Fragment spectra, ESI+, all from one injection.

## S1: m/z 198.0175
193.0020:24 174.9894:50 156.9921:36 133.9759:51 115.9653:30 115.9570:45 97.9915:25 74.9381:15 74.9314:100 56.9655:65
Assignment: Probably not a sample metabolite as such: calcium adduct ion, CaC5H11O4Na+. (p = 0.79). Retention time: 72.5 min.

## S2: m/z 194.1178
194.1173:100[C11H16NO2+ (precursor)] 135.0440:86[C8H7O2+ loss of C3H9N] 107.0493:15[C7H7O+ loss of C4H9NO] 58.0658:22[C3H8N+]
Assignment: [M]+ of C11H16NO2; best candidate, uncertain: (4-carboxyphenyl)methyl-trimethylazanium, C[N+](C)(C)Cc1ccc(C(=O)O)cc1. (p = 0.58). Retention time: 72.7 min.
Possible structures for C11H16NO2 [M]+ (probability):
- (4-carboxyphenyl)methyl-trimethylazanium, C[N+](C)(C)Cc1ccc(C(=O)O)cc1: 58%
- (3-carboxyphenyl)methyl-trimethylazanium, C[N+](C)(C)Cc1cccc(C(=O)O)c1: 6%
- none of these: 36%

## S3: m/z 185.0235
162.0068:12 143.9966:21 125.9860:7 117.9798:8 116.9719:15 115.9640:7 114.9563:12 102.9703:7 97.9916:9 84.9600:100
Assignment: Reads as inorganic or metal-containing ion. (p = 0.80). Retention time: 72.8 min.

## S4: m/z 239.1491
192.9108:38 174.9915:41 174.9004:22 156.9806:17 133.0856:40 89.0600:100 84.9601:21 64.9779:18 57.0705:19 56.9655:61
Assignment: [M+H]+ of C10H22O6; best candidate, uncertain: pentaethylene glycol, OCCOCCOCCOCCOCCO. Much of the strong signal is not assigned to this ion. Retention time: 72.8 min.

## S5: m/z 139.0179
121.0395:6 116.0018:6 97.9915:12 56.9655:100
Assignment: Probably not a sample metabolite as such: calcium adduct ion, CaC4H7N2O+. (p = 0.92). Retention time: 72.8 min.

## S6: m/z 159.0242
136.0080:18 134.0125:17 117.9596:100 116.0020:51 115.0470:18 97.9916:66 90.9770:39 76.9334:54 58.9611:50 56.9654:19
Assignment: Unassigned. Retention time: 72.8 min.

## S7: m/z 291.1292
291.1284:100[C20H20P+ (precursor)] 263.0970:2 262.0903:2[C18H15P+•] 261.0820:5[C18H14P+ loss of C2H6] 227.0937:1 185.0509:2[C12H10P+] 183.0352:5[C12H8P+] 108.0124:2[C6H5P+•] 64.9780:2 56.9653:4
Assignment: [M]+ of C20H20P; probably Ethyltriphenylphosphonium, CC[P+](c1ccccc1)(c1ccccc1)c1ccccc1 or a near isomer. Likely class: Benzene and substituted derivatives. (p = 0.73). Retention time: 72.8 min.
Possible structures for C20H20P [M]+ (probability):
- Ethyltriphenylphosphonium, CC[P+](c1ccccc1)(c1ccccc1)c1ccccc1: 41%
- none of these: 59%

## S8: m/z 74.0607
74.0605:100[C3H8NO+ (precursor)] 57.0454:6 57.0342:31[C3H5O+ loss of NH3] 56.0502:76[C3H6N+ loss of H2O]
Assignment: Ion formula probably C3H8NO+. (p = 0.89). Retention time: 72.8 min.
Possible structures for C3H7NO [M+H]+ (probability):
- 2-aminoprop-2-en-1-ol, C=C(N)CO: 15%
- N-Methylacetamide, CNC(C)=O: 11%
- Propanamide, CCC(N)=O: 9%
- 3-aminoprop-2-en-1-ol, NC=CCO: 8%
- Aminoacetone, CC(=O)CN: 7%
- none of these: 50%

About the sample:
Instrument: Q Exactive Plus
Sample: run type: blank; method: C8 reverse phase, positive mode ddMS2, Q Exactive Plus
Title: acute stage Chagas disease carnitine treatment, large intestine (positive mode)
